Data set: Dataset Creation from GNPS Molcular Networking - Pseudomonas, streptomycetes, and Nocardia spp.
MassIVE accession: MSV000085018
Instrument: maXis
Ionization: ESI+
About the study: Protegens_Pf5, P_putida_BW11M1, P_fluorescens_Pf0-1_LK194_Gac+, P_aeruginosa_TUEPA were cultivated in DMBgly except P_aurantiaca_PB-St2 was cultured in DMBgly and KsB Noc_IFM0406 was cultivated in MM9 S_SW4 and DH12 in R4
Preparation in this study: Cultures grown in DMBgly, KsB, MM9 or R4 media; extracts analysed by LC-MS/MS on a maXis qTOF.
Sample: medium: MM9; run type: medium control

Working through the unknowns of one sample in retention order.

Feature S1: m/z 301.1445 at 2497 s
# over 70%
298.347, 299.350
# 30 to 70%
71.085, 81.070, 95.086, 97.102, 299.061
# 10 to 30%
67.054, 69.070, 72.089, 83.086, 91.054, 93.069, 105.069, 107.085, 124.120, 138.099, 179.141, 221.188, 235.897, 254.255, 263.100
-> Ion formula probably C16H22NaO4+. This ion alone may not settle the call.

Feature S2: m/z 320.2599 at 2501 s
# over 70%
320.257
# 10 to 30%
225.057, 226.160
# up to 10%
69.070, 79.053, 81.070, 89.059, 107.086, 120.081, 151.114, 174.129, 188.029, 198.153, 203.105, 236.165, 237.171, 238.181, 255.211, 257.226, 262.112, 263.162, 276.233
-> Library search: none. No formula scored well. Low-mass fragments fit 120.081 C8H10N+, 89.059 C4H9O2+, 81.070 C6H9+, 69.070 C5H9+.

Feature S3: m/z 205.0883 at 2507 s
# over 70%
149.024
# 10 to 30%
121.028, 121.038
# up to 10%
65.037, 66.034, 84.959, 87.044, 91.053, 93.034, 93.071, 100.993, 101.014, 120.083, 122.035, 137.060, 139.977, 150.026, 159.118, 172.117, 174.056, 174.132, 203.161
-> Likely formula C12H12O3 ([M+H]+, ion C12H13O3+). (p = 0.73).
Fragment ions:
- 149.024: C8H5O3+ (C4H8 lost)
- 121.028: C7H5O2+ (C5H8O lost)
- 91.053: C7H7+ (C5H6O3 lost)
- 87.044: C4H7O2+ (C8H6O lost)

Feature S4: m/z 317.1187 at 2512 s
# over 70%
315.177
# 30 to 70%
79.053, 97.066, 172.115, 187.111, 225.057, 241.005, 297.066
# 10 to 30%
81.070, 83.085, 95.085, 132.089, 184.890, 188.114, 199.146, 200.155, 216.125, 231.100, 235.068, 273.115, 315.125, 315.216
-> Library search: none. No formula scored well. Low-mass fragments fit 97.066 C6H9O+, 81.070 C6H9+.

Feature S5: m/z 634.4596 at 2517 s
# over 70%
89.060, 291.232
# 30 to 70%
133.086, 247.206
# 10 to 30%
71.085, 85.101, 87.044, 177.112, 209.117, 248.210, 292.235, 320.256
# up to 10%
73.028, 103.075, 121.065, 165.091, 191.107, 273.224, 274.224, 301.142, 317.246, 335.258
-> [M+NH4]+ of C33H60O10; best candidate, uncertain: Nonoxynol-9, CCCCCCCCCc1ccc(OCCOCCOCCOCCOCCOCCOCCOCCOCCO)cc1. Class: Phenol ethers. (p = 0.51).
Fragment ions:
- 335.258: C21H35O3+
- 291.232: C19H31O2+
- 247.206: C17H27O+
- 209.117: C12H17O3+
- 191.107: C12H15O2+
- 177.112: C8H17O4+
- 165.091: C10H13O2+
- 133.086: C6H13O3+
- 121.065: C8H9O+
- 103.075: C5H11O2+
- 89.060: C4H9O2+
- 87.044: C4H7O2+
- 85.101: C6H13+
- 73.028: C3H5O2+
- 71.085: C5H11+
Ranked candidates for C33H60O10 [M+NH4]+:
- 0.51 Nonoxynol-9, CCCCCCCCCc1ccc(OCCOCCOCCOCCOCCOCCOCCOCCOCCO)cc1
- 0.07 CCC(C)CCC(CC)c1ccc(OCCOCCOCCOCCOCCOCCOCCOCCOCCO)cc1
- 0.06 CCC(C)CC(C)(CC)c1ccc(OCCOCCOCCOCCOCCOCCOCCOCCOCCO)cc1
- 0.05 CCCCCCC(C)(C)c1ccc(OCCOCCOCCOCCOCCOCCOCCOCCOCCO)cc1
- 0.31 other

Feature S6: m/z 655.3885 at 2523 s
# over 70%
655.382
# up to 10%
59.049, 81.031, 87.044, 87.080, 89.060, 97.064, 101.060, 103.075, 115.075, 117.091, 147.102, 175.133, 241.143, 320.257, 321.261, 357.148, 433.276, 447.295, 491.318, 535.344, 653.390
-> Ion formula probably C36H56NaO9+. (p = 0.57).
Fragment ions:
- 655.382: precursor
- 535.344: C34H47O5+ (C2H9NaO4 lost)
- 433.276: C20H42NaO8+
- 241.143: C13H21O4+
- 175.133: C9H19O3+
- 147.102: C7H15O3+
- 117.091: C6H13O2+
- 115.075: C6H11O2+
- 103.075: C5H11O2+
- 101.060: C5H9O2+
- 97.064: C6H9O+
- 87.080: C5H11O+
- 87.044: C4H7O2+
- 81.031: C3H6NaO+
- 59.049: C3H7O+

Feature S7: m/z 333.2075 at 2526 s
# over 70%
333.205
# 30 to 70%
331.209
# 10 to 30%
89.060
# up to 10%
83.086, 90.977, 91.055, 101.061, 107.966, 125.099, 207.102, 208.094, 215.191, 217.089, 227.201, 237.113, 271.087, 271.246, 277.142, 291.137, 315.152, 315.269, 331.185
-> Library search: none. No formula scored well. Mass differences fit C4H8 to 277.142. Low-mass fragments fit 91.055 C7H7+, 89.060 C4H9O2+, 83.086 C6H11+.

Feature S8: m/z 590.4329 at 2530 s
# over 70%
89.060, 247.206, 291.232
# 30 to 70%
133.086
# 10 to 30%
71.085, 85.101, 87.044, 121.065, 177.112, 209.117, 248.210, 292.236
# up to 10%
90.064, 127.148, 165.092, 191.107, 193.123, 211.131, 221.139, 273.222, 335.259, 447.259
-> Tentatively CCCCCCCCCc1ccc(OCCOCCOCCOCCOCCOCCOCCOCCO)cc1 or a related isomer (C31H56O9, [M+NH4]+). Class: Phenol ethers. (p = 0.52).
Fragment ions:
- 447.259: C22H39O9+ (C9H21N lost)
- 291.232: C19H31O2+
- 273.222: C19H29O+
- 247.206: C17H27O+
- 209.117: C12H17O3+
- 191.107: C12H15O2+
- 165.092: C10H13O2+
- 121.065: C8H9O+
- 87.044: C4H7O2+
- 85.101: C6H13+
- 71.085: C5H11+
Ranked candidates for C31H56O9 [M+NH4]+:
- 0.30 CCCCCCCCCc1ccc(OCCOCCOCCOCCOCCOCCOCCOCCO)cc1
- 0.20 CCCCCCC(C)(C)c1ccc(OCCOCCOCCOCCOCCOCCOCCOCCO)cc1
- 0.50 other
